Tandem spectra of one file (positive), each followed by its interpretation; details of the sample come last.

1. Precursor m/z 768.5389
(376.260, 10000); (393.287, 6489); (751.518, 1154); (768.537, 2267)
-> Tentative composition C42H70N7O6+. This ion alone may not settle the call. Retention time: 0.6 min.
Peak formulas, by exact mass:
  m/z 768.537 precursor
  m/z 393.287 C21H37N4O3+
  m/z 376.260 C21H34N3O3+

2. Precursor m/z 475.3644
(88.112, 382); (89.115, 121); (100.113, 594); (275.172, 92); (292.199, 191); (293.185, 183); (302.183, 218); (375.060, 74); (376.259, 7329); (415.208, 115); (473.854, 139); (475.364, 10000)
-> Fragments with one fitting formula: 100.113 C6H14N+, 88.112 C5H14N+. Formula candidates: C27H47N4O3+ (score 0.14, explains 64%). Retention time: 0.6 min.

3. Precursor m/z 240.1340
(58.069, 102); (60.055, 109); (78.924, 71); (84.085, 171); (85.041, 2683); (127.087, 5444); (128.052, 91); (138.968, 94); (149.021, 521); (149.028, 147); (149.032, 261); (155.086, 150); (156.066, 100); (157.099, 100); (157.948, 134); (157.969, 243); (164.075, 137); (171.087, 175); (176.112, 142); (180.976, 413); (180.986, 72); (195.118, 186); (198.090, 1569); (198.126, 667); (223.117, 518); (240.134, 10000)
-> Fragments with one fitting formula: 127.087 C6H11N2O+, 85.041 C3H5N2O+. Formula candidates: C11H18N3O3+ (score 0.12, explains 39%). Retention time: 0.9 min.

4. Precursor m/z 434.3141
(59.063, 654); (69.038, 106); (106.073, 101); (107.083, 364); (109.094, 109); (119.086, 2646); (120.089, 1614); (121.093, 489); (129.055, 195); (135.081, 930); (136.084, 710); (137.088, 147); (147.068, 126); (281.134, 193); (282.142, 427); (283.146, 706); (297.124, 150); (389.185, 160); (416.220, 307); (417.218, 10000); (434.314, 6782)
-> Fragments with one fitting formula: 135.081 C9H11O+, 119.086 C9H11+. Retention time: 0.6 min.

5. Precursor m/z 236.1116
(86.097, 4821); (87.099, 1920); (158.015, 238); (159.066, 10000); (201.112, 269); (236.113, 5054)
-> Ion formula C9H18NO6+; adduct and structure open. This scan alone may not settle the call. Retention time: 1.0 min.

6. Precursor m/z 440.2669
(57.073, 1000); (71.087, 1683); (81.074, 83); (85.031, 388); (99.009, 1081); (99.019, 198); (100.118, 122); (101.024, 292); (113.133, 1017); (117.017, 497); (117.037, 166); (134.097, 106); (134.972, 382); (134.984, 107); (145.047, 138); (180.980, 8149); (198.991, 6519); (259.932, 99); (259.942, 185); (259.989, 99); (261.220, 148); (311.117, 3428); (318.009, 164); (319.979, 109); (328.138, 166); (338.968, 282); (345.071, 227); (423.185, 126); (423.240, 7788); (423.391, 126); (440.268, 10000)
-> [M+NH4]+ of C20H38O7S, probably Docusate, CCCCC(CC)COC(=O)CC(C(=O)OCC(CC)CCCC)S(=O)(=O)O. Likely class: Fatty Acyls. Retention time: 0.8 min.
Peak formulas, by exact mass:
  m/z 440.268 precursor
  m/z 423.240 C20H39O7S+
  m/z 311.117 C12H23O7S+
  m/z 198.991 C4H7O7S+
  m/z 180.980 C4H5O6S+
  m/z 113.133 C8H17+ (piece *CC(CC)CCCC)
Structure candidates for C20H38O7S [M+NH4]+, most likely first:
  Docusate, CCCCC(CC)COC(=O)CC(C(=O)OCC(CC)CCCC)S(=O)(=O)O (77%)
  1,4-dioctoxy-1,4-dioxobutane-2-sulfonic acid, CCCCCCCCOC(=O)CC(C(=O)OCCCCCCCC)S(=O)(=O)O (4%)
  other (19%)

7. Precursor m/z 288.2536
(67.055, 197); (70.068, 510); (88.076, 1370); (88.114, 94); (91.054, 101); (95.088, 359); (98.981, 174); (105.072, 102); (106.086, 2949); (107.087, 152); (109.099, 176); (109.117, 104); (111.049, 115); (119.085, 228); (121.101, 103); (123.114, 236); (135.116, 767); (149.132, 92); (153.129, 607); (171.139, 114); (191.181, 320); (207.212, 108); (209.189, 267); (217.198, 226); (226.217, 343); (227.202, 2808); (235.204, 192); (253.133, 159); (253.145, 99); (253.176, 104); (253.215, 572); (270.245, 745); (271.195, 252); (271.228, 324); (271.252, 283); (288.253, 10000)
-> Tentatively Lauryl diethanolamide, CCCCCCCCCCCC(=O)N(CCO)CCO or a related isomer (C16H33NO3, [M+H]+). This scan alone may not settle the call. Retention time: 0.9 min.
Peak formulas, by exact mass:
  m/z 288.253 precursor
  m/z 271.228 C16H31O3+
  m/z 253.215 C16H29O2+
  m/z 235.204 C16H27O+
  m/z 226.217 C14H28NO+
  m/z 209.189 C14H25O+
  m/z 135.116 C10H15+
  m/z 119.085 C9H11+
  m/z 106.086 C4H12NO2+
  m/z 88.076 C4H10NO+
Structure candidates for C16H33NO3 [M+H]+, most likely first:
  Lauryl diethanolamide, CCCCCCCCCCCC(=O)N(CCO)CCO (54%)
  N-(1,3-dihydroxybutan-2-yl)dodecanamide, CCCCCCCCCCCC(=O)NC(CO)C(C)O (5%)
  N-[2-(2-hydroxyethoxy)ethyl]dodecanamide, CCCCCCCCCCCC(=O)NCCOCCO (4%)
  other (37%)

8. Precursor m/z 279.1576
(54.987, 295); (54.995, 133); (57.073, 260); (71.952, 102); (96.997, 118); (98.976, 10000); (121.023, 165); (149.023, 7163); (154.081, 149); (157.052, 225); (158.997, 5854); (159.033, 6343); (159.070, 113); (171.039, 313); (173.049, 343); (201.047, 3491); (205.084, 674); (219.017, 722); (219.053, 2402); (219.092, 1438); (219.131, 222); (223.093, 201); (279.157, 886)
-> Reads as calcium adduct ion (CaC10H27N2O4+). Retention time: 1.0 min.

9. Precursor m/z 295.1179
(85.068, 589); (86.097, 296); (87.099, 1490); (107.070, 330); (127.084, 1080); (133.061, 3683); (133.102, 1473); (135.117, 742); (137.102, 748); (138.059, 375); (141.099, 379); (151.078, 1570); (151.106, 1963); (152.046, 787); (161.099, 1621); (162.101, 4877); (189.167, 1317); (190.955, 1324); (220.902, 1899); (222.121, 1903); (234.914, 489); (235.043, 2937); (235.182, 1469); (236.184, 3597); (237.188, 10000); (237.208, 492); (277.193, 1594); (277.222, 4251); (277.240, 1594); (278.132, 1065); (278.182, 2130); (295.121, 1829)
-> Tentative composition C15H19O6+. This spectrum alone may not be enough to confirm it. Some main peaks are unassigned, so the spectrum may be mixed. Retention time: 0.6 min.

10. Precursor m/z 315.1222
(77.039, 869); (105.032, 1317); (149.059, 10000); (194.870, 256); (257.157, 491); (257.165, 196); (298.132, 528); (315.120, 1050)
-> [M+H]+ of C18H18O5, probably Diethylene glycol dibenzoate, O=C(OCCOCCOC(=O)c1ccccc1)c1ccccc1. Likely class: Benzene and substituted derivatives. Retention time: 0.6 min.
Peak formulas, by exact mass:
  m/z 315.120 precursor
  m/z 149.059 C9H9O2+ (piece *CCOC(=O)c1ccccc1)
  m/z 77.039 C6H5+ phenyl
Structure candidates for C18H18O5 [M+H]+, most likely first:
  Diethylene glycol dibenzoate, O=C(OCCOCCOC(=O)c1ccccc1)c1ccccc1 (88%)
  other (12%)

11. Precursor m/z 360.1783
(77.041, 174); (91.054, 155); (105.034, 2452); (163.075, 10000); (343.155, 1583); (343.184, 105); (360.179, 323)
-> Tentatively Di(propylene glycol) dibenzoate, CC(COCC(C)OC(=O)c1ccccc1)OC(=O)c1ccccc1 or a related isomer (C20H22O5, [M+NH4]+). Retention time: 1.0 min.
Peak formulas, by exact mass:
  m/z 360.179 precursor
  m/z 343.155 C20H23O5+
  m/z 163.075 C10H11O2+
  m/z 105.034 C7H5O+
Structure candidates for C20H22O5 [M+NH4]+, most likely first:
  Di(propylene glycol) dibenzoate, CC(COCC(C)OC(=O)c1ccccc1)OC(=O)c1ccccc1 (29%)
  2-(2-benzoyloxypropoxy)propyl benzoate, CC(COC(=O)c1ccccc1)OCC(C)OC(=O)c1ccccc1 (10%)
  2-(1-benzoyloxypropan-2-yloxy)propyl benzoate, CC(COC(=O)c1ccccc1)OC(C)COC(=O)c1ccccc1 (8%)
  3-(3-benzoyloxypropoxy)propyl benzoate, O=C(OCCCOCCCOC(=O)c1ccccc1)c1ccccc1 (7%)
  other (46%)

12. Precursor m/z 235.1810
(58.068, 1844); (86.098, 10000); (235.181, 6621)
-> Tentative composition C14H23N2O+. This scan alone may not settle the call. Retention time: 0.6 min.

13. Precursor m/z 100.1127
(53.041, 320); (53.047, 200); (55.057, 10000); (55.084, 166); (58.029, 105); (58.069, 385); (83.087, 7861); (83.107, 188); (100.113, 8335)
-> Ion formula C6H14N+; adduct and structure open. Retention time: 1.1 min.

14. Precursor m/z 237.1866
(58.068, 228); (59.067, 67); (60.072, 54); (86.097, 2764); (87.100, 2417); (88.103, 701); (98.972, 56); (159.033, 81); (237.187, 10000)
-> Tentative composition C14H23N2O+. The selected precursor is its M+2 isotope peak. Retention time: 0.7 min.

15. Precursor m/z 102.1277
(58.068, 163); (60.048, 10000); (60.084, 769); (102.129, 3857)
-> Tentative composition C6H16N+. Retention time: 1.0 min.

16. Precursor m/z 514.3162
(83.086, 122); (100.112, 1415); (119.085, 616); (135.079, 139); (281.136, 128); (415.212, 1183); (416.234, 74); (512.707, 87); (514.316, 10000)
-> Formula candidates: C30H44NO6+ (score 0.74, explains 86%). Under C30H44NO6+: main product ions: 415.212 C24H31O6+, 281.136 C15H21O5+, 119.085 C9H11+, 100.112 C6H14N+, 83.086 C6H11+. Retention time: 0.6 min.

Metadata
Species: Homo sapiens
Material: plasma
Project: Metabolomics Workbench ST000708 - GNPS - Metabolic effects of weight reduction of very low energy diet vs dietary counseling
Keywords: Metabolomics Workbench, ST000708, MS analysis
